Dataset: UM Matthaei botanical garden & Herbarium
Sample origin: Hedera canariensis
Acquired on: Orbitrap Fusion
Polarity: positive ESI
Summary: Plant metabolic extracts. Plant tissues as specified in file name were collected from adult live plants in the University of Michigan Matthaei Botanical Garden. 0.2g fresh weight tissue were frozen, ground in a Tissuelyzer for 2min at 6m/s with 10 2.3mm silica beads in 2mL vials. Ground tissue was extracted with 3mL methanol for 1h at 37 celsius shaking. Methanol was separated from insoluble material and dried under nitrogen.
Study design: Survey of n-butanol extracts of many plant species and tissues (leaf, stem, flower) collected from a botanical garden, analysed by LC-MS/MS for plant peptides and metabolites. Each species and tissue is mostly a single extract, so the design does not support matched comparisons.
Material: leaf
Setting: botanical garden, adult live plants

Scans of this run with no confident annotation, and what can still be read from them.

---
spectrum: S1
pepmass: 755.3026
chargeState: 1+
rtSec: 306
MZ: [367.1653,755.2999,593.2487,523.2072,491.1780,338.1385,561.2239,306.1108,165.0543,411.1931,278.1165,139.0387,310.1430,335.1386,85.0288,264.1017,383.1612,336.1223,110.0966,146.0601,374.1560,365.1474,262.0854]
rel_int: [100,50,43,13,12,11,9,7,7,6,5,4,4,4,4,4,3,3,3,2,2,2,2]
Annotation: Best ion formula, uncertain: C38H47N2O14+.
Assigned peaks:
m/z 755.2999 C38H47N2O14+ precursor
m/z 593.2487 C32H37N2O9+
m/z 561.2239 C31H33N2O8+
m/z 523.2072 C28H31N2O8+
m/z 491.1780 C24H29NO10+•
m/z 367.1653 C21H23N2O4+
m/z 338.1385 C20H20NO4+
m/z 165.0543 C9H9O3+
m/z 139.0387 C7H7O3+

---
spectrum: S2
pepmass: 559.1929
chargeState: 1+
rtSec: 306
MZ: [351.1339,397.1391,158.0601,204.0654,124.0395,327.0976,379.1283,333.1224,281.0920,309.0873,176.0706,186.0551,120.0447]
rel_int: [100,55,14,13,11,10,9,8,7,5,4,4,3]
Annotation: Likely formula C27H30N2O11 ([M+H]+, ion C27H31N2O11+).
Assigned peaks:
m/z 397.1391 C21H21N2O6+
m/z 379.1283 C21H19N2O5+
m/z 351.1339 C20H19N2O4+
m/z 327.0976 C17H15N2O5+
m/z 309.0873 C17H13N2O4+
m/z 281.0920 C16H13N2O3+
m/z 204.0654 C11H10NO3+
m/z 158.0601 C10H8NO+
m/z 124.0395 C6H6NO2+
Ranked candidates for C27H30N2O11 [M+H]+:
C=CC1C(OC2OC(CO)C(O)C(O)C2O)OC=C2C(=O)N3C(C(=O)O)CC4(C(=O)Nc5ccccc54)C3CC21: 0.46
not listed: 0.54

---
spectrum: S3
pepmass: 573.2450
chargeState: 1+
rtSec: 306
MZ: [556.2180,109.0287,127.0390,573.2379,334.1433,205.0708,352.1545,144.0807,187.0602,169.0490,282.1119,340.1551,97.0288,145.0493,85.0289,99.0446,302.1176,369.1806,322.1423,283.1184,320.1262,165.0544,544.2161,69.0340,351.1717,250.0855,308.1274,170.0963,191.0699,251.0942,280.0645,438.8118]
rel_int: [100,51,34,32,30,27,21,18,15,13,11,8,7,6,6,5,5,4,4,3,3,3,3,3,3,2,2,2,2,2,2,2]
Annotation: Mass differences fit NH3 to 556.2180. Formula candidates: C29H37N2O10+ (95% of fragment height). If C29H37N2O10+: fragments: 556.2180 C29H34NO10+, 369.1806 C21H25N2O4+, 352.1545 C21H22NO4+, 340.1551 C20H22NO4+, 334.1433 C21H20NO3+, 302.1176 C20H16NO2+, 282.1119 C17H16NO3+, 205.0708 C8H13O6+, 187.0602 C8H11O5+, 169.0490 C8H9O4+, 145.0493 C6H9O4+, 144.0807 C10H10N+, 127.0390 C6H7O3+, 109.0287 C6H5O2+, 99.0446 C5H7O2+, 97.0288 C5H5O2+, 85.0289 C4H5O2+. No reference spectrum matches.

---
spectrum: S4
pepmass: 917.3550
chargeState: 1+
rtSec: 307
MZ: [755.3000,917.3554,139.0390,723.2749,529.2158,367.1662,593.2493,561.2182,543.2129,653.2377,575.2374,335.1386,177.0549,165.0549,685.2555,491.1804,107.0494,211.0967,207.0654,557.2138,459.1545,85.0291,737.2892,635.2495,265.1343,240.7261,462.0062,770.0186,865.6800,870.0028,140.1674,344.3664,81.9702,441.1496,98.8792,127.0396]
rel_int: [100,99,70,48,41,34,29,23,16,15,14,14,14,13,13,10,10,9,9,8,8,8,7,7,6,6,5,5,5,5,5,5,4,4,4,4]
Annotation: Mass differences fit C12H20O10 to 593.2493. Fragments with one fitting formula: 139.0390 C7H7O3+, 107.0494 C7H7O+. No confident formula. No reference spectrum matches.

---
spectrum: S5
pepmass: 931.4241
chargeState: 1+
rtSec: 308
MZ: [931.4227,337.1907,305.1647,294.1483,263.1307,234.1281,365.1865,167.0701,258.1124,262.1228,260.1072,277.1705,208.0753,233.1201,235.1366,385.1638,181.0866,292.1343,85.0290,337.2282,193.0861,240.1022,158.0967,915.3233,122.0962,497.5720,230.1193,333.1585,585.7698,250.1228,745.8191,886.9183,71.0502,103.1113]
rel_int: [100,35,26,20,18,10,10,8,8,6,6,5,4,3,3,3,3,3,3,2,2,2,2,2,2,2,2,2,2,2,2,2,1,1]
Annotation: Fragments with one fitting formula: 158.0967 C11H12N+, 122.0962 C8H12N+. No confident formula. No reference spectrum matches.

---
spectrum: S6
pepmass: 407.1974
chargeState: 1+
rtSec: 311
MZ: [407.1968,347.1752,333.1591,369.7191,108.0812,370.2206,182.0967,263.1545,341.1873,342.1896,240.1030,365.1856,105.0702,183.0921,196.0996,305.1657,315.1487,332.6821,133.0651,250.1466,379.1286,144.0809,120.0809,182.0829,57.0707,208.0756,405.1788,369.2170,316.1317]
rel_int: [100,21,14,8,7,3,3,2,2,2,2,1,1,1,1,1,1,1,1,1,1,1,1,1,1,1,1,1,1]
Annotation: Mass differences fit C2H4O2 to 347.1752. Fragments with one fitting formula: 108.0812 C7H10N+, 105.0702 C8H9+. No confident formula. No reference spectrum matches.

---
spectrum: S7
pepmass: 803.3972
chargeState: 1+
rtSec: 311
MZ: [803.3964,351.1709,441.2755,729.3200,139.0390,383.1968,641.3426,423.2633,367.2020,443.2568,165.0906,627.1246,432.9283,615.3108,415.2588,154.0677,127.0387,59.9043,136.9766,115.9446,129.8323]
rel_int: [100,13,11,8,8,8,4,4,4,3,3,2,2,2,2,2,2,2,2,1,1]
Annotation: Best ion formula, uncertain: C41H64KO13+. Another ion of the same compound would help confirm this.

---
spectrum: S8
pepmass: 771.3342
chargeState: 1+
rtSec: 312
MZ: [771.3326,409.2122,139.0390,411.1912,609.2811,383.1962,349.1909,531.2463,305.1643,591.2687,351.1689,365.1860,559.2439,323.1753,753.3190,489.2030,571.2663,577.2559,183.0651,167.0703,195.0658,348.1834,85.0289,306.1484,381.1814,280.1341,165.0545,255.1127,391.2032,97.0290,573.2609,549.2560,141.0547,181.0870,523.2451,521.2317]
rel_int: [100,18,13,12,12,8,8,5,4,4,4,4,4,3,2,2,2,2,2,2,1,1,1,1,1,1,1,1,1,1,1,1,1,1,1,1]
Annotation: Best ion formula, uncertain: C39H51N2O14+.
Assigned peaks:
m/z 771.3326 C39H51N2O14+ precursor
m/z 609.2811 C33H41N2O9+
m/z 591.2687 C30H41NO11+•
m/z 577.2559 C32H37N2O8+
m/z 573.2609 C33H37N2O7+
m/z 571.2663 C30H39N2O9+
m/z 559.2439 C32H35N2O7+
m/z 549.2560 C25H41O13+
m/z 531.2463 C28H37NO9+•
m/z 523.2451 C29H35N2O7+
m/z 489.2030 C28H29N2O6+
m/z 411.1912 C23H27N2O5+
m/z 409.2122 C24H29N2O4+
m/z 383.1962 C22H27N2O4+
m/z 381.1814 C22H25N2O4+
m/z 365.1860 C22H25N2O3+
m/z 351.1689 C18H25NO6+•
m/z 349.1909 C22H25N2O2+
m/z 323.1753 C20H23N2O2+
m/z 306.1484 C20H20NO2+
m/z 305.1643 C20H21N2O+
m/z 280.1341 C18H18NO2+
m/z 255.1127 C15H15N2O2+
m/z 195.0658 C10H11O4+
m/z 183.0651 C9H11O4+
m/z 181.0870 C10H13O3+
m/z 167.0703 C9H11O3+
m/z 165.0545 C9H9O3+
m/z 141.0547 C7H9O3+
m/z 139.0390 C7H7O3+
m/z 97.0290 C5H5O2+
m/z 85.0289 C4H5O2+

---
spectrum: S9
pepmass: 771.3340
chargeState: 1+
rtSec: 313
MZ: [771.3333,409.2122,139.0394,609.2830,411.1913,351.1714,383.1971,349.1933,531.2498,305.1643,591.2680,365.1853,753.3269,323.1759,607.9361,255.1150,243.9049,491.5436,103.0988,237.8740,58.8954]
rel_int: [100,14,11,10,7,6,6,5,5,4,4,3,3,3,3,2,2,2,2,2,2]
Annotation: Best ion formula, uncertain: C39H51N2O14+.
Assigned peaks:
m/z 771.3333 C39H51N2O14+ precursor
m/z 609.2830 C33H41N2O9+
m/z 591.2680 C30H41NO11+•
m/z 531.2498 C31H35N2O6+
m/z 411.1913 C23H27N2O5+
m/z 409.2122 C24H29N2O4+
m/z 383.1971 C22H27N2O4+
m/z 365.1853 C22H25N2O3+
m/z 351.1714 C21H23N2O3+
m/z 323.1759 C20H23N2O2+
m/z 305.1643 C20H21N2O+
m/z 139.0394 C7H7O3+

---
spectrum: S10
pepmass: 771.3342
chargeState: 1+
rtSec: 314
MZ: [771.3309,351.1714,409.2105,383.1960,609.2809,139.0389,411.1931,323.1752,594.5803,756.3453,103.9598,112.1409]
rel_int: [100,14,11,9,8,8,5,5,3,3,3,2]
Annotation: Mass differences fit C6H10O5 to 609.2809. Fragments with one fitting formula: 139.0389 C7H7O3+. No confident formula. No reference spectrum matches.

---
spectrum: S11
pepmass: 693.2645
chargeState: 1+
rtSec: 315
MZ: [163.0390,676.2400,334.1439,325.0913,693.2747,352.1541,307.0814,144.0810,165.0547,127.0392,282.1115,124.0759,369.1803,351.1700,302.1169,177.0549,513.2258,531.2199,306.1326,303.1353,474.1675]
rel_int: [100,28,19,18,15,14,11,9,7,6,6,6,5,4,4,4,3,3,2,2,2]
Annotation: Fragments with one fitting formula: 144.0810 C10H10N+, 127.0392 C6H7O3+, 124.0759 C7H10NO+. No confident formula. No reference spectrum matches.

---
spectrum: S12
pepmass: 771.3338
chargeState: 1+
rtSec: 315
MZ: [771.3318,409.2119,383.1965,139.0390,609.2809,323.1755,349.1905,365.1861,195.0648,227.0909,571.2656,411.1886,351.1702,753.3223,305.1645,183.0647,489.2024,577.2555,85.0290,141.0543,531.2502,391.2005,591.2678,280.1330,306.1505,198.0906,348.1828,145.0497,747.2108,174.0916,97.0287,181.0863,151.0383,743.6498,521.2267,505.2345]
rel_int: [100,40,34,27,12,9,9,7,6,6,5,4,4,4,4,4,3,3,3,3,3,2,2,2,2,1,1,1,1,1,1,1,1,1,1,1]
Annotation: Best ion formula, uncertain: C39H51N2O14+.
Assigned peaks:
m/z 771.3318 C39H51N2O14+ precursor
m/z 753.3223 C39H49N2O13+ loss of H2O
m/z 609.2809 C33H41N2O9+
m/z 577.2555 C32H37N2O8+
m/z 571.2656 C30H39N2O9+
m/z 531.2502 C31H35N2O6+
m/z 489.2024 C28H29N2O6+
m/z 411.1886 C20H29NO8+•
m/z 409.2119 C24H29N2O4+
m/z 383.1965 C22H27N2O4+
m/z 365.1861 C22H25N2O3+
m/z 351.1702 C21H23N2O3+
m/z 349.1905 C22H25N2O2+
m/z 323.1755 C20H23N2O2+
m/z 305.1645 C20H21N2O+
m/z 280.1330 C18H18NO2+
m/z 227.0909 C11H15O5+
m/z 195.0648 C10H11O4+
m/z 183.0647 C9H11O4+
m/z 141.0543 C7H9O3+
m/z 139.0390 C7H7O3+
m/z 85.0290 C4H5O2+

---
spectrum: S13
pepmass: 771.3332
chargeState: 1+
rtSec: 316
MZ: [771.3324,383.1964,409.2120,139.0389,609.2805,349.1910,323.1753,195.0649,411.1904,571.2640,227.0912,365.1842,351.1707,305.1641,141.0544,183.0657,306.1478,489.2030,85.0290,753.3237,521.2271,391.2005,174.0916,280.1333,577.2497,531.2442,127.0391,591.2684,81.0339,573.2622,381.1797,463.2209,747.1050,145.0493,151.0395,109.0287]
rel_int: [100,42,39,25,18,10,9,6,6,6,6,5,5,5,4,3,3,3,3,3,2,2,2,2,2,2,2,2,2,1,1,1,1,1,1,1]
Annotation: Best ion formula, uncertain: C39H51N2O14+.
Assigned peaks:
m/z 771.3324 C39H51N2O14+ precursor
m/z 753.3237 C39H49N2O13+ loss of H2O
m/z 609.2805 C33H41N2O9+
m/z 571.2640 C30H39N2O9+
m/z 489.2030 C28H29N2O6+
m/z 409.2120 C24H29N2O4+
m/z 383.1964 C22H27N2O4+
m/z 365.1842 C19H27NO6+•
m/z 351.1707 C21H23N2O3+
m/z 349.1910 C22H25N2O2+
m/z 323.1753 C20H23N2O2+
m/z 305.1641 C20H21N2O+
m/z 280.1333 C18H18NO2+
m/z 227.0912 C11H15O5+
m/z 195.0649 C10H11O4+
m/z 183.0657 C9H11O4+
m/z 174.0916 C11H12NO+
m/z 141.0544 C7H9O3+
m/z 139.0389 C7H7O3+
m/z 85.0290 C4H5O2+

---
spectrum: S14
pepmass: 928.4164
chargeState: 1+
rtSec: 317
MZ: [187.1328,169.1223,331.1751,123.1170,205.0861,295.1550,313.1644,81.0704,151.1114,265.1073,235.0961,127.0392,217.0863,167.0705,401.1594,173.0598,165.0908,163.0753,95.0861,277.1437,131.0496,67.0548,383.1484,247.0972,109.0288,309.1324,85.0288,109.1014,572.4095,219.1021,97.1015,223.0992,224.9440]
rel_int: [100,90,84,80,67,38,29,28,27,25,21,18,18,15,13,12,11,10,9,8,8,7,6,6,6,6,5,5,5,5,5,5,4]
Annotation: Fragments with one fitting formula: 169.1223 C10H17O2+, 167.0705 C9H11O3+, 127.0392 C6H7O3+, 123.1170 C9H15+, 109.0288 C6H5O2+, 95.0861 C7H11+. No confident formula. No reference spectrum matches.

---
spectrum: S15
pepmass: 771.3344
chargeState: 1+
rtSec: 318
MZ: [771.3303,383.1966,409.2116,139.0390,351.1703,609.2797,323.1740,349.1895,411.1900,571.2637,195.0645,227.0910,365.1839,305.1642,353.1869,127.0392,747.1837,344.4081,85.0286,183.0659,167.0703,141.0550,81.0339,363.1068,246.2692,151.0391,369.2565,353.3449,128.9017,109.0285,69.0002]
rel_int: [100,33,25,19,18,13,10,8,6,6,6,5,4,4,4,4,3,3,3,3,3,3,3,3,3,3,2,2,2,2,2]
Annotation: Best ion formula, uncertain: C39H51N2O14+.
Assigned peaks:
m/z 771.3303 C39H51N2O14+ precursor
m/z 609.2797 C33H41N2O9+
m/z 571.2637 C27H41NO12+•
m/z 411.1900 C20H29NO8+•
m/z 409.2116 C24H29N2O4+
m/z 383.1966 C22H27N2O4+
m/z 365.1839 C19H27NO6+•
m/z 363.1068 C18H19O8+
m/z 353.1869 C21H25N2O3+
m/z 351.1703 C21H23N2O3+
m/z 349.1895 C19H27NO5+•
m/z 305.1642 C20H21N2O+
m/z 227.0910 C11H15O5+
m/z 195.0645 C10H11O4+
m/z 183.0659 C9H11O4+
m/z 167.0703 C9H11O3+
m/z 151.0391 C8H7O3+
m/z 141.0550 C7H9O3+
m/z 139.0390 C7H7O3+
m/z 127.0392 C6H7O3+
m/z 109.0285 C6H5O2+
m/z 85.0286 C4H5O2+
m/z 81.0339 C5H5O+

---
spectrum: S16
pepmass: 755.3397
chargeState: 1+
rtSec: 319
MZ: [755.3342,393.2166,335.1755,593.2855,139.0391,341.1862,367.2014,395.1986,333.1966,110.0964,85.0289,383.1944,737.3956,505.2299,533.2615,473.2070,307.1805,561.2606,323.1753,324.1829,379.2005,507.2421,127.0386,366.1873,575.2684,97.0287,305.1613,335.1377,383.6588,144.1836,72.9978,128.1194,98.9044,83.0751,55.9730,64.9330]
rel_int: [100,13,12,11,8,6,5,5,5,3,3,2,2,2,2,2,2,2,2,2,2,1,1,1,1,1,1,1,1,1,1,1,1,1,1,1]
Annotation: Mass differences fit C6H10O5 to 593.2855. Fragments with one fitting formula: 139.0391 C7H7O3+, 110.0964 C7H12N+, 97.0287 C5H5O2+, 85.0289 C4H5O2+. No confident formula. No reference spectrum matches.
